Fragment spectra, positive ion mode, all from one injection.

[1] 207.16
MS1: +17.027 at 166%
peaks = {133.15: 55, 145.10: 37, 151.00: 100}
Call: Ion formula probably C10H23O4+. This scan alone may not settle the call. It comes off at 1516 s. Collision energy 35.

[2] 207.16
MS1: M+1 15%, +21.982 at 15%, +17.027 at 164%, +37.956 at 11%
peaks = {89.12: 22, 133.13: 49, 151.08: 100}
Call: Ion formula probably C10H23O4+. This scan alone may not settle the call. It comes off at 1506 s. Collision energy 35.

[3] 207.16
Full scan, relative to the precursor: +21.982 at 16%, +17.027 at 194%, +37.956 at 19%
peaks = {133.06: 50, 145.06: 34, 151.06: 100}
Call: Ion formula probably C10H23O4+. This scan alone may not settle the call. It comes off at 1501 s. Collision energy 35.

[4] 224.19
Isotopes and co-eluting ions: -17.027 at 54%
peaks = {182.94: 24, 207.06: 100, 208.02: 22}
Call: Likely siloxane background ion. This scan alone may not settle the call. Confidence 0.93. It comes off at 1519 s. Collision energy 35.

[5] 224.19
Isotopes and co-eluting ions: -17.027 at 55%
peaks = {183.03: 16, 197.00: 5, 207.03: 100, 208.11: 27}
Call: Ion formula probably C10H26NO4+. Another ion of the same compound would help confirm this. It comes off at 1544 s. Collision energy 35.

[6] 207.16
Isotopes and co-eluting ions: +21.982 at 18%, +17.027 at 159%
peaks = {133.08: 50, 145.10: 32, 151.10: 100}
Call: Ion formula probably C10H23O4+. This scan alone may not settle the call. It comes off at 1514 s. Collision energy 35.

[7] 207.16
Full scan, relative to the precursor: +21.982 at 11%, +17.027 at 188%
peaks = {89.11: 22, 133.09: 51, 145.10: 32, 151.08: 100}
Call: Ion formula probably C10H23O4+. This scan alone may not settle the call. It comes off at 1510 s. Collision energy 35.

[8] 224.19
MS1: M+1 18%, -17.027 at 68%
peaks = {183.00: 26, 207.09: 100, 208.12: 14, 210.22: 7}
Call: Ion formula probably C10H26NO4+. Another ion of the same compound would help confirm this. It comes off at 1522 s. Collision energy 35.

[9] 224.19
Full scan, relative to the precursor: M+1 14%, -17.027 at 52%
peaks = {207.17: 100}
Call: Ion formula probably C10H26NO4+. Another ion of the same compound would help confirm this. It comes off at 1500 s. Collision energy 35.

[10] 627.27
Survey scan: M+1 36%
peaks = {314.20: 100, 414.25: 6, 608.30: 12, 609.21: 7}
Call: Likely feruloyltyramine, COc1cc(C=CC(=O)NCCc2ccc(O)cc2)ccc1O or a close isomer (C18H19NO4, [2M+H]+). Another ion of the same compound would help confirm this. Confidence 0.73. It comes off at 1568 s. Collision energy 35.

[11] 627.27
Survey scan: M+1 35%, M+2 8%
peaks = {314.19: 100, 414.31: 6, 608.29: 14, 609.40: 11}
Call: Likely feruloyltyramine, COc1cc(C=CC(=O)NCCc2ccc(O)cc2)ccc1O or a close isomer (C18H19NO4, [2M+H]+). Another ion of the same compound would help confirm this. Confidence 0.75. It comes off at 1573 s. Collision energy 35.

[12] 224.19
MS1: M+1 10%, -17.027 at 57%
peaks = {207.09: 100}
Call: Ion formula probably C10H26NO4+. Another ion of the same compound would help confirm this. It comes off at 1502 s. Collision energy 35.

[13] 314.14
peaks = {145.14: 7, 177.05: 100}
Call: Ion formula probably C18H20NO4+. This scan alone may not settle the call. It comes off at 1530 s. Collision energy 35.

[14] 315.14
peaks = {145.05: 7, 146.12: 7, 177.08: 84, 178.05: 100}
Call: Ion formula probably C18H20NO4+. The selected precursor is its M+1 isotope peak. It comes off at 1570 s. Collision energy 35.

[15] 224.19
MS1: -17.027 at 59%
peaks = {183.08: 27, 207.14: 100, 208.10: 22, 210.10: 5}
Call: Likely siloxane background ion. This scan alone may not settle the call. Confidence 0.93. It comes off at 1524 s. Collision energy 35.

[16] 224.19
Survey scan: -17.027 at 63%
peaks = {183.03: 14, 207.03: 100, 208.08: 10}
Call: Likely siloxane background ion. This scan alone may not settle the call. Confidence 0.93. It comes off at 1513 s. Collision energy 35.

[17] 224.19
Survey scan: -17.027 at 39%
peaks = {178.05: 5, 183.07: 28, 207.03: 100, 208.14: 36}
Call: Ion formula probably C10H26NO4+. Another ion of the same compound would help confirm this. It comes off at 1541 s. Collision energy 35.

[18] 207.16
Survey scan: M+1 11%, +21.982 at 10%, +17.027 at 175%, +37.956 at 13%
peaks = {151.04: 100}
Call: Ion formula probably C10H23O4+. This scan alone may not settle the call. It comes off at 1502 s. Collision energy 35.

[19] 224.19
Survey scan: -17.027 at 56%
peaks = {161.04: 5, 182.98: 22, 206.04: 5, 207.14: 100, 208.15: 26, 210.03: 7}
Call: Ion formula probably C10H26NO4+. Another ion of the same compound would help confirm this. It comes off at 1549 s. Collision energy 35.

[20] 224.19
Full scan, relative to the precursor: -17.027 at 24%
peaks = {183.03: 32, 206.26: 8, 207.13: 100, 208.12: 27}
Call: Ion formula probably C10H26NO4+. Another ion of the same compound would help confirm this. It comes off at 1546 s. Collision energy 35.

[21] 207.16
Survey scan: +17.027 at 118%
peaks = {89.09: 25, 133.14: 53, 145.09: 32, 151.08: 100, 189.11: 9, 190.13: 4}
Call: Ion formula probably C10H23O4+. This scan alone may not settle the call. It comes off at 1538 s. Collision energy 35.

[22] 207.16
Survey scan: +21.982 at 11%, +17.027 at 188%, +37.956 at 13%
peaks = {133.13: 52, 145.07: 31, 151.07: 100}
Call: Ion formula probably C10H23O4+. This scan alone may not settle the call. It comes off at 1508 s. Collision energy 35.

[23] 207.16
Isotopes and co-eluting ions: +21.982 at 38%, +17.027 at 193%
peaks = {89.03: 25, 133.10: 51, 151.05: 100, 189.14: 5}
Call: Ion formula probably C10H23O4+. This scan alone may not settle the call. It comes off at 1518 s. Collision energy 35.

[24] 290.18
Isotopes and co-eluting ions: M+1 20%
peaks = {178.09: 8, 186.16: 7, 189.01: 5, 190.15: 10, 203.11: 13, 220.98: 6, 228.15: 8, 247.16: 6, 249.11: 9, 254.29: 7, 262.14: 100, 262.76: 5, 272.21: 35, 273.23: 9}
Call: Ion formula probably C17H24NO3+. Confidence 0.58. It comes off at 1430 s. Collision energy 35.

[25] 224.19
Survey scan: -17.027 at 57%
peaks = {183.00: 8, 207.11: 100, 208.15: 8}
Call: Ion formula probably C10H26NO4+. Another ion of the same compound would help confirm this. It comes off at 1511 s. Collision energy 35.

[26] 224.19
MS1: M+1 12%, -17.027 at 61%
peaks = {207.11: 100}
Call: Ion formula probably C10H26NO4+. Another ion of the same compound would help confirm this. It comes off at 1505 s. Collision energy 35.

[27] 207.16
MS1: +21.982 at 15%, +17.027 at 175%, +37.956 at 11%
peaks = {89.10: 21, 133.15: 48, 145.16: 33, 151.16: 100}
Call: Ion formula probably C10H23O4+. This scan alone may not settle the call. It comes off at 1512 s. Collision energy 35.

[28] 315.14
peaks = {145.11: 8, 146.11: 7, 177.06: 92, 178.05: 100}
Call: Tentatively feruloyltyramine, COc1cc(C=CC(=O)NCCc2ccc(O)cc2)ccc1O or a related isomer (C18H19NO4, [M+H]+). The selected precursor is its M+1 isotope peak. Confidence 0.61. It comes off at 1569 s. Collision energy 35.

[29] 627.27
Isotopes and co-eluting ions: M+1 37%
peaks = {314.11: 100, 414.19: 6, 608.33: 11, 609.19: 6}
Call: Likely feruloyltyramine, COc1cc(C=CC(=O)NCCc2ccc(O)cc2)ccc1O or a close isomer (C18H19NO4, [2M+H]+). Another ion of the same compound would help confirm this. Confidence 0.74. It comes off at 1570 s. Collision energy 35.

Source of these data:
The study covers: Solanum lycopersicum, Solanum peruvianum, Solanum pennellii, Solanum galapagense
Acquired on: LTQ-FT (Thermo Fisher Scientific)
Sample: cultivar: LA1777; tissue: fruit; organism: Solanum habrochaites
Title: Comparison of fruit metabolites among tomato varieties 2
